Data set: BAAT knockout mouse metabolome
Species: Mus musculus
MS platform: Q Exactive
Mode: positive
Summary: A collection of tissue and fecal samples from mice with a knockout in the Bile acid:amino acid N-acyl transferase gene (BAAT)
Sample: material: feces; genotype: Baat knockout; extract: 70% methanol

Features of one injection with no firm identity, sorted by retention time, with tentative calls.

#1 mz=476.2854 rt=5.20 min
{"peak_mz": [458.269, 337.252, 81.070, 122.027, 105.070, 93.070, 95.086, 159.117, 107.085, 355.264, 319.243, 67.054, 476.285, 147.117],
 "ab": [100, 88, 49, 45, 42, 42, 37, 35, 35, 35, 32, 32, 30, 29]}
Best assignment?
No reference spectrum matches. No confident formula. Fragments with one fitting formula: 159.117 C12H15+, 147.117 C11H15+, 107.085 C8H11+, 105.070 C8H9+, 95.086 C7H11+, 93.070 C7H9+, 81.070 C6H9+, 67.054 C5H7+.

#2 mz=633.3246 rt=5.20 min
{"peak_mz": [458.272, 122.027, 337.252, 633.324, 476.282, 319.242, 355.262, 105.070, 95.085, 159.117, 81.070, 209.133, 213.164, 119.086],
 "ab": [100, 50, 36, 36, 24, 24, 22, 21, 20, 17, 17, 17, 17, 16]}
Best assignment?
Best ion formula, uncertain: C33H46N4NaO7+. This ion alone may not settle the call. Estimated probability 0.66.
Peaks: m/z 633.324 precursor; m/z 355.262 C24H35O2+; m/z 337.252 C24H33O+; m/z 319.242 C24H31+; m/z 213.164 C16H21+; m/z 209.133 C16H17+; m/z 159.117 C12H15+; m/z 119.086 C9H11+; m/z 105.070 C8H9+; m/z 95.085 C7H11+; m/z 81.070 C6H9+

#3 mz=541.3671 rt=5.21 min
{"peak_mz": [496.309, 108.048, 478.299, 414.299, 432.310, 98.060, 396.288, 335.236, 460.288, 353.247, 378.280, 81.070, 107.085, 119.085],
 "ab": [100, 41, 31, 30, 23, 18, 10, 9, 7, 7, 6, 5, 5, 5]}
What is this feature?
Best ion formula, uncertain: C29H53N2O5S+. This ion alone may not settle the call. Estimated probability 0.62.
Peaks: m/z 496.309 C27H46NO5S+; m/z 478.299 C27H44NO4S+; m/z 460.288 C27H42NO3S+; m/z 432.310 C26H42NO4+; m/z 414.299 C26H40NO3+; m/z 378.280 C26H36NO+; m/z 353.247 C16H37N2O4S+; m/z 335.236 C16H35N2O3S+; m/z 119.085 C9H11+; m/z 108.048 C3H10NOS+; m/z 107.085 C8H11+; m/z 98.060 C5H8NO+; m/z 81.070 C6H9+

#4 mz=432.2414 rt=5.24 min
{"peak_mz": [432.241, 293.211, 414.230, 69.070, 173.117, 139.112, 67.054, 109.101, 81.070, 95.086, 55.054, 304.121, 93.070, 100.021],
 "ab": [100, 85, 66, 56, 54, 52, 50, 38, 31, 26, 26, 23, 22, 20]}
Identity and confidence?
Best ion formula, uncertain: C21H38NO6S+. A better scan would help confirm this. Estimated probability 0.72.
Peaks: m/z 432.241 precursor; m/z 414.230 C21H36NO5S+; m/z 304.121 C13H22NO5S+; m/z 293.211 C18H29O3+; m/z 173.117 C9H17O3+; m/z 139.112 C9H15O+; m/z 109.101 C8H13+; m/z 100.021 C4H6NS+; m/z 95.086 C7H11+; m/z 93.070 C7H9+; m/z 81.070 C6H9+; m/z 69.070 C5H9+; m/z 67.054 C5H7+; m/z 55.054 C4H7+

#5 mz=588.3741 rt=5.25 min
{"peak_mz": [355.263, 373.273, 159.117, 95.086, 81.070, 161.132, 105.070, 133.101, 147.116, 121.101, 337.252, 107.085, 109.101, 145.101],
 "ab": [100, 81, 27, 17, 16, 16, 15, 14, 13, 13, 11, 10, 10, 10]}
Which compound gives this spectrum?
Ion formula C30H54NO10+; adduct and structure open. Much of the strong signal is not assigned to this ion.

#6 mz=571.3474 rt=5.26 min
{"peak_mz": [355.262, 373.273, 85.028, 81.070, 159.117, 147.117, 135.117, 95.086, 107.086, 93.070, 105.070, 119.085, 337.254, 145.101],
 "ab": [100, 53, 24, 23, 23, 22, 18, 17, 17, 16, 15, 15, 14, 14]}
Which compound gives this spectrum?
Ion C30H51O10+, likely [M+H]+ of C30H50O10; structure open. Likely class: Steroids and steroid derivatives. Estimated probability 0.92.
Structure candidates for C30H50O10 [M+H]+, most likely first: CC(CCC(=O)O)C1CCC2C3C(O)C(O)C4CC(OC5OC(CO)C(O)C(O)C5O)CCC4(C)C3CCC12C 0.10; CC(CCC(=O)O)C1CCC2C3C(O)C(OC4OC(CO)C(O)C(O)C4O)C4CC(O)CCC4(C)C3CCC12C (in silico) 0.06; something else 0.84
Peaks: m/z 373.273 C24H37O3+; m/z 159.117 C12H15+; m/z 147.117 C11H15+; m/z 145.101 C11H13+; m/z 135.117 C10H15+; m/z 119.085 C9H11+; m/z 107.086 C8H11+; m/z 105.070 C8H9+; m/z 95.086 C7H11+; m/z 93.070 C7H9+; m/z 85.028 C4H5O2+; m/z 81.070 C6H9+

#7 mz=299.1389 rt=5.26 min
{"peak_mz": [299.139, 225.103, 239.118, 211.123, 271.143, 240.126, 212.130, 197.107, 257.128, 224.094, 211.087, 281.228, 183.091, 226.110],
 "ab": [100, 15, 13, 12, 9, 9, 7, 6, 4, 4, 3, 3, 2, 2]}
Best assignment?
Ion C17H19N2O3+, likely [M+H]+ of C17H18N2O3; structure open. Estimated probability 0.77.
Peaks: m/z 299.139 precursor; m/z 271.143 C16H19N2O2+; m/z 257.128 C15H17N2O2+; m/z 240.126 C15H16N2O+•; m/z 239.118 C15H15N2O+; m/z 226.110 C14H14N2O+•; m/z 225.103 C14H13N2O+; m/z 224.094 C14H12N2O+•; m/z 212.130 C14H16N2+•; m/z 211.123 C14H15N2+; m/z 211.087 C13H11N2O+; m/z 197.107 C13H13N2+; m/z 183.091 C12H11N2+

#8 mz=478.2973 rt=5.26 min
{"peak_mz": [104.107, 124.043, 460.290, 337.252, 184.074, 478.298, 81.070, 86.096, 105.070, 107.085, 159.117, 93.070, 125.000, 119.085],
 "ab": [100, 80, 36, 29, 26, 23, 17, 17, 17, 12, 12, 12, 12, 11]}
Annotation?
Best ion formula, uncertain: C27H44NO4S+. A better scan would help confirm this. Estimated probability 0.69.
Peaks: m/z 478.298 precursor; m/z 337.252 C24H33O+; m/z 184.074 C9H12O4+•; m/z 159.117 C12H15+; m/z 124.043 C3H10NO2S+; m/z 119.085 C9H11+; m/z 107.085 C8H11+; m/z 105.070 C8H9+; m/z 104.107 C5H14NO+; m/z 93.070 C7H9+; m/z 86.096 C5H12N+; m/z 81.070 C6H9+

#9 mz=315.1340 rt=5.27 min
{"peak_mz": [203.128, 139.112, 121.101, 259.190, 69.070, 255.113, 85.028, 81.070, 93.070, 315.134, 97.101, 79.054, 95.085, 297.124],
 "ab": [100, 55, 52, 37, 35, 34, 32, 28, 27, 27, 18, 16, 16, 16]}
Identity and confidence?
Ion C17H19N2O4+, likely [M+H]+ of C17H18N2O4; structure open. A better scan would help confirm this. Estimated probability 0.76.
Structure candidates for C17H18N2O4 [M+H]+, most likely first: C=CC1=C(C)C(=O)NC1=Cc1[nH]c(C=O)c(CCC(=O)O)c1C 0.09; C=CC1=C(C)C(=Cc2[nH]c(C=O)c(CCC(=O)O)c2C)NC1=O 0.05; something else 0.86
Peaks: m/z 315.134 precursor; m/z 297.124 C17H17N2O3+; m/z 255.113 C15H15N2O2+; m/z 139.112 C9H15O+; m/z 121.101 C9H13+; m/z 97.101 C7H13+; m/z 95.085 C7H11+; m/z 93.070 C7H9+; m/z 85.028 C4H5O2+; m/z 81.070 C6H9+; m/z 79.054 C6H7+; m/z 69.070 C5H9+

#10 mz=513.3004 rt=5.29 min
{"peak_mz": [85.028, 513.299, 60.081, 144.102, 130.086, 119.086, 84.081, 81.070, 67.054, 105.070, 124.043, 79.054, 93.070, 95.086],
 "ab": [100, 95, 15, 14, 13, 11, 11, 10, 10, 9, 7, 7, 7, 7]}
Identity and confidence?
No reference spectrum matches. No confident formula. Fragments with one fitting formula: 144.102 C7H14NO2+, 130.086 C6H12NO2+, 119.086 C9H11+, 105.070 C8H9+, 95.086 C7H11+, 93.070 C7H9+, 85.028 C4H5O2+, 84.081 C5H10N+, 81.070 C6H9+, 79.054 C6H7+, 67.054 C5H7+, 60.081 C3H10N+.

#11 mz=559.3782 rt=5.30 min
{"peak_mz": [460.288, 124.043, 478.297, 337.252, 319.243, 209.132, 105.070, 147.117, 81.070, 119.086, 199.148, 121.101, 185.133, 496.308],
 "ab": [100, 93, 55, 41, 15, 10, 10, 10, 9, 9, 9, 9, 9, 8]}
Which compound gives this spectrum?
Ion C29H55N2O6S+, likely [M+NH4]+ of C29H51NO6S; structure open. Likely class: Steroids and steroid derivatives. Estimated probability 0.89.
Peaks: m/z 496.308 C27H46NO5S+; m/z 478.297 C27H44NO4S+; m/z 460.288 C27H42NO3S+; m/z 337.252 C16H37N2O3S+; m/z 199.148 C15H19+; m/z 185.133 C14H17+; m/z 147.117 C11H15+; m/z 124.043 C3H10NO2S+; m/z 121.101 C9H13+; m/z 119.086 C9H11+; m/z 105.070 C8H9+; m/z 81.070 C6H9+

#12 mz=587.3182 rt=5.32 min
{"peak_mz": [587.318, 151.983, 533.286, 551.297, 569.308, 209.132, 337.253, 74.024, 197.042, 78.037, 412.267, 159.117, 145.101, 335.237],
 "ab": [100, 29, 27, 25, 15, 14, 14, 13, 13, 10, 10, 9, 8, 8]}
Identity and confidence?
Best ion formula, uncertain: C31H48NaO9+. A better scan would help confirm this. Estimated probability 0.78.
Peaks: m/z 587.318 precursor; m/z 569.308 C31H46NaO8+; m/z 337.253 C24H33O+; m/z 335.237 C24H31O+; m/z 209.132 C16H17+; m/z 197.042 C7H10NaO5+; m/z 159.117 C12H15+; m/z 145.101 C11H13+

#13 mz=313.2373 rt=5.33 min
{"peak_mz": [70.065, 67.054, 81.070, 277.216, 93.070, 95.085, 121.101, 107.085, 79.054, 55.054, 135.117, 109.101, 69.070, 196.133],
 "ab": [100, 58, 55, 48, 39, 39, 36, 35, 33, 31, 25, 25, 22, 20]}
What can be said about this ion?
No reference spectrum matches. No confident formula. Losses from the precursor: 2 H2O to 277.216. Fragments with one fitting formula: 135.117 C10H15+, 121.101 C9H13+, 109.101 C8H13+, 107.085 C8H11+, 95.085 C7H11+, 93.070 C7H9+, 81.070 C6H9+, 79.054 C6H7+, 70.065 C4H8N+, 69.070 C5H9+, 67.054 C5H7+, 55.054 C4H7+.

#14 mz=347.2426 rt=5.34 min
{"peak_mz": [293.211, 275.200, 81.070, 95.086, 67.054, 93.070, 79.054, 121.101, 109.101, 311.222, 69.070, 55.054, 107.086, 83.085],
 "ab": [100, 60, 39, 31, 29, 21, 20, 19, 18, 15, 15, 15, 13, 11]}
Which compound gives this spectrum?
Ion C18H35O6+, likely [M+H]+ of C18H34O6; structure open. Likely class: Fatty Acyls. Estimated probability 0.98.
Structure candidates for C18H34O6 [M+H]+, most likely first: Phloionic acid, O=C(O)CCCCCCCC(O)C(O)CCCCCCCC(=O)O 0.30; something else 0.70
Peaks: m/z 311.222 C18H31O4+; m/z 293.211 C18H29O3+; m/z 275.200 C18H27O2+; m/z 121.101 C9H13+; m/z 109.101 C8H13+; m/z 107.086 C8H11+; m/z 95.086 C7H11+; m/z 93.070 C7H9+; m/z 83.085 C6H11+; m/z 81.070 C6H9+; m/z 79.054 C6H7+; m/z 69.070 C5H9+; m/z 67.054 C5H7+; m/z 55.054 C4H7+

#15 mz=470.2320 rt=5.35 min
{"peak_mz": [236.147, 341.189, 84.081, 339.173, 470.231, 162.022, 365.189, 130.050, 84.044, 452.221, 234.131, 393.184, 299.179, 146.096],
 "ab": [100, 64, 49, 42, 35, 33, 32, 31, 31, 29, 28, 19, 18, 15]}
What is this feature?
Best ion formula, uncertain: C22H36N3O6S+. Likely class: Carboxylic acids and derivatives. Estimated probability 0.69.
Peaks: m/z 470.231 precursor; m/z 452.221 C22H34N3O5S+; m/z 393.184 C20H29N2O4S+; m/z 365.189 C19H29N2O3S+; m/z 341.189 C17H29N2O3S+; m/z 339.173 C17H27N2O3S+; m/z 299.179 C15H27N2O2S+; m/z 236.147 C14H22NS+; m/z 234.131 C14H20NS+; m/z 162.022 C5H8NO3S+; m/z 146.096 C10H12N+; m/z 130.050 C5H8NO3+; m/z 84.081 C5H10N+; m/z 84.044 C4H6NO+

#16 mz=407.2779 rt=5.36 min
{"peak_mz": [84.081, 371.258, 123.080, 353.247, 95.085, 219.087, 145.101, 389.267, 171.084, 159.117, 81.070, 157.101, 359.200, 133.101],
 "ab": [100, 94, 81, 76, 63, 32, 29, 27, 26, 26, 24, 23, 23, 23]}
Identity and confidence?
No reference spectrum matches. No confident formula. Losses from the precursor: H2O to 389.267, 3 H2O to 353.247. Fragments with one fitting formula: 159.117 C12H15+, 157.101 C12H13+, 145.101 C11H13+, 133.101 C10H13+, 123.080 C8H11O+, 95.085 C7H11+, 84.081 C5H10N+, 81.070 C6H9+.

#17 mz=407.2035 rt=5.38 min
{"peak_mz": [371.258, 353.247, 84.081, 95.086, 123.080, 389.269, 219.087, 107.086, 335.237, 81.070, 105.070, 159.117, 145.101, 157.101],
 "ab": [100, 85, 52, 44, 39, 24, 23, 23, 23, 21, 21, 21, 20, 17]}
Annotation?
Ion C18H35N2O4S2+, likely [M+H]+ of C18H34N2O4S2; structure open. Estimated probability 0.75.
Peaks: m/z 335.237 C16H35N2O3S+; m/z 219.087 C10H19OS2+; m/z 159.117 C12H15+; m/z 157.101 C12H13+; m/z 145.101 C11H13+; m/z 123.080 C8H11O+; m/z 107.086 C8H11+; m/z 105.070 C8H9+; m/z 95.086 C7H11+; m/z 84.081 C5H10N+; m/z 81.070 C6H9+

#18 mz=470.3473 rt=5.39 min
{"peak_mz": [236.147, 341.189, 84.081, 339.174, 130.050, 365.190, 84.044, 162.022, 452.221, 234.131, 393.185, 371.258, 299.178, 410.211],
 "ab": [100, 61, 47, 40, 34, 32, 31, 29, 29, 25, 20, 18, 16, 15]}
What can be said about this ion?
Best ion formula, uncertain: C26H48NO6+. A better scan would help confirm this. Much of the strong signal is not assigned to this ion.

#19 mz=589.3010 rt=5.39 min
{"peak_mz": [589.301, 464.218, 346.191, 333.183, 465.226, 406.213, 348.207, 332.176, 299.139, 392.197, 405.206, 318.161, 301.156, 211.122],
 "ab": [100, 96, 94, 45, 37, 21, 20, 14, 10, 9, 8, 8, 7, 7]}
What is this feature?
Ion C33H41N4O6+, likely [M+H]+ of C33H40N4O6; structure open. Likely class: Tetrapyrroles and derivatives. Estimated probability 0.84.
Structure candidates for C33H40N4O6 [M+H]+, most likely first: CC=C1C(=CC2=NC(=Cc3[nH]c(CC4NC(=O)C(CC)=C4C)c(C)c3CCC(=O)O)C(CCC(=O)O)=C2C)NC(=O)C1C (in silico) 0.10; something else 0.90
Peaks: m/z 589.301 precursor; m/z 464.218 C26H30N3O5+; m/z 405.206 C26H29O4+; m/z 392.197 C23H26N3O3+; m/z 348.207 C22H26N3O+; m/z 346.191 C22H24N3O+; m/z 333.183 C21H23N3O+•; m/z 332.176 C21H22N3O+; m/z 318.161 C20H20N3O+; m/z 299.139 C17H19N2O3+; m/z 211.122 C14H15N2+

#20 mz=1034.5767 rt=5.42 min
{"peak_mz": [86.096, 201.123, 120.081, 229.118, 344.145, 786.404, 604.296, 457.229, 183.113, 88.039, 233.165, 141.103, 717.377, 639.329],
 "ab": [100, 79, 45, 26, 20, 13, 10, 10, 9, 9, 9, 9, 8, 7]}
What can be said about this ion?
Best ion formula, uncertain: C49H80N9O15+. Estimated probability 0.59.
Peaks: m/z 717.377 C30H53N8O12+; m/z 233.165 C14H21N2O+; m/z 229.118 C10H17N2O4+; m/z 201.123 C9H17N2O3+; m/z 183.113 C9H15N2O2+; m/z 141.103 C7H13N2O+; m/z 120.081 C8H10N+; m/z 88.039 C3H6NO2+; m/z 86.096 C5H12N+

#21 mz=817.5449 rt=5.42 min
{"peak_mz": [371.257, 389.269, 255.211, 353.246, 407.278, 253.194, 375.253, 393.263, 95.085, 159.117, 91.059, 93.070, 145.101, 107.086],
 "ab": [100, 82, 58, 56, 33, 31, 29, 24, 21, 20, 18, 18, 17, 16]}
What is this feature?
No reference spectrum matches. No confident formula. Fragments with one fitting formula: 159.117 C12H15+, 145.101 C11H13+, 107.086 C8H11+, 95.085 C7H11+, 93.070 C7H9+.

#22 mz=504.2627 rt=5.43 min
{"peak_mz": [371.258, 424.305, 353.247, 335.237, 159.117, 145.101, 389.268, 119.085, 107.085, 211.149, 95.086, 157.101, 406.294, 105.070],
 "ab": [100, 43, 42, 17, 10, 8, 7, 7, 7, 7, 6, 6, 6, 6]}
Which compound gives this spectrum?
Ion formula C24H42NO8S+; adduct and structure open.

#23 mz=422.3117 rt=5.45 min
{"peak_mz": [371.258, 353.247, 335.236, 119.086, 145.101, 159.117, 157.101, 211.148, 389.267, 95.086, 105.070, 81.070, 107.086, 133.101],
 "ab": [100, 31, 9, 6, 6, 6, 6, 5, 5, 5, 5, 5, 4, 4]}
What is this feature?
Best ion formula, uncertain: C21H44NO7+. A better scan would help confirm this. Much of the strong signal is not assigned to this ion.

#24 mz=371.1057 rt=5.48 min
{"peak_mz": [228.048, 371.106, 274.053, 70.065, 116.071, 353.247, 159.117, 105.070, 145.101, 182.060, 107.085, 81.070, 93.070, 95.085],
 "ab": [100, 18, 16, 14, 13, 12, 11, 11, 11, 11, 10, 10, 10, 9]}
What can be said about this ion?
Best ion formula, uncertain: C19H19N2O4S+. Estimated probability 0.75.
Peaks: m/z 371.106 precursor; m/z 274.053 C14H12NO3S+; m/z 228.048 C13H10NOS+; m/z 182.060 C12H8NO+; m/z 159.117 C12H15+; m/z 145.101 C11H13+; m/z 116.071 C5H10NO2+; m/z 107.085 C8H11+; m/z 105.070 C8H9+; m/z 95.085 C7H11+; m/z 93.070 C7H9+; m/z 81.070 C6H9+; m/z 70.065 C4H8N+

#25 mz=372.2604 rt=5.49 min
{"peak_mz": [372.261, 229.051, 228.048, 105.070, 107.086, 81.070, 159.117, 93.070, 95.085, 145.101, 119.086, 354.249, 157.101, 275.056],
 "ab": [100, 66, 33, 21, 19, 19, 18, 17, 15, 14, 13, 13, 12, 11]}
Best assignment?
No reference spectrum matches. No confident formula. Losses from the precursor: H2O to 354.249. Fragments with one fitting formula: 159.117 C12H15+, 157.101 C12H13+, 145.101 C11H13+, 119.086 C9H11+, 107.086 C8H11+, 105.070 C8H9+, 95.085 C7H11+, 93.070 C7H9+, 81.070 C6H9+.

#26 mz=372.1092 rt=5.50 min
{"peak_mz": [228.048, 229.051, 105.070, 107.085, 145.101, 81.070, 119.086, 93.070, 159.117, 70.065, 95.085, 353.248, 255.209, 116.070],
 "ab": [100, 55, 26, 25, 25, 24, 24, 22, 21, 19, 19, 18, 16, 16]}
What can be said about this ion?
Best ion formula, uncertain: C19H19N2O4S+. The selected precursor is its M+1 isotope peak. Estimated probability 0.87.

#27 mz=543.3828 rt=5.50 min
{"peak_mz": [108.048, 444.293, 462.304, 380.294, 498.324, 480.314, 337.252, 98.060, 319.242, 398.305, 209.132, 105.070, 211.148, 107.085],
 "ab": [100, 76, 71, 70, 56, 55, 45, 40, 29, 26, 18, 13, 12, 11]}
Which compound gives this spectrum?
Ion C29H55N2O5S+, likely [M+NH4]+ of C29H51NO5S; structure open. Estimated probability 0.71.
Peaks: m/z 498.324 C27H48NO5S+; m/z 480.314 C27H46NO4S+; m/z 462.304 C27H44NO3S+; m/z 444.293 C27H42NO2S+; m/z 398.305 C26H40NO2+; m/z 380.294 C26H38NO+; m/z 337.252 C16H37N2O3S+; m/z 319.242 C16H35N2O2S+; m/z 211.148 C16H19+; m/z 108.048 C3H10NOS+; m/z 107.085 C8H11+; m/z 105.070 C8H9+; m/z 98.060 C5H8NO+

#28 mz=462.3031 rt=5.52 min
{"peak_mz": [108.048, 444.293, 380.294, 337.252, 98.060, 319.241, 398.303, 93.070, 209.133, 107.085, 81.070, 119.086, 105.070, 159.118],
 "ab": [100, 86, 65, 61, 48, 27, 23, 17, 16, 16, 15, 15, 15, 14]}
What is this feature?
Best ion formula, uncertain: C27H44NO3S+. Likely class: Steroids and steroid derivatives. Estimated probability 0.69.
Structure candidates, most likely first: CC(CCC(=O)NCCS(C)=O)C1CCC2C3C(O)CC4CC(O)CCC4(C)C3CC(O)C12C as [M+H-2H2O]+ 0.15; CC(CCC(=O)NCCS(C)=O)C1CCC2C3C=CC4CC(O)CCC4(C)C3CC(O)C12C as [M+H-H2O]+ (in silico) 0.12; something else 0.73
Peaks: m/z 444.293 C27H42NO2S+; m/z 380.294 C26H38NO+; m/z 337.252 C24H33O+; m/z 209.133 C16H17+; m/z 159.118 C12H15+; m/z 119.086 C9H11+; m/z 108.048 C3H10NOS+; m/z 107.085 C8H11+; m/z 105.070 C8H9+; m/z 98.060 C5H8NO+; m/z 93.070 C7H9+; m/z 81.070 C6H9+

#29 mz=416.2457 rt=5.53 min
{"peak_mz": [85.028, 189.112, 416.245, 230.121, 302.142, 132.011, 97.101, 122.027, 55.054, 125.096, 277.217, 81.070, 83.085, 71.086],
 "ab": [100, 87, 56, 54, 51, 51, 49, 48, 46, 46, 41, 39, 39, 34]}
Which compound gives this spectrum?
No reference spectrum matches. Ranked ion formulas (unconfirmed): C21H38NO5S+ (100% of fragment height). The first would be C21H37NO5S as [M+H]+. Under C21H38NO5S+: fragment formulas: 302.142 C14H24NO4S+, 277.217 C18H29O2+, 230.121 C11H20NO2S+, 189.112 C9H17O4+, 132.011 C4H6NO2S+, 125.096 C8H13O+, 122.027 C3H8NO2S+, 97.101 C7H13+, 85.028 C4H5O2+, 83.085 C6H11+, 81.070 C6H9+, 71.086 C5H11+, 55.054 C4H7+.
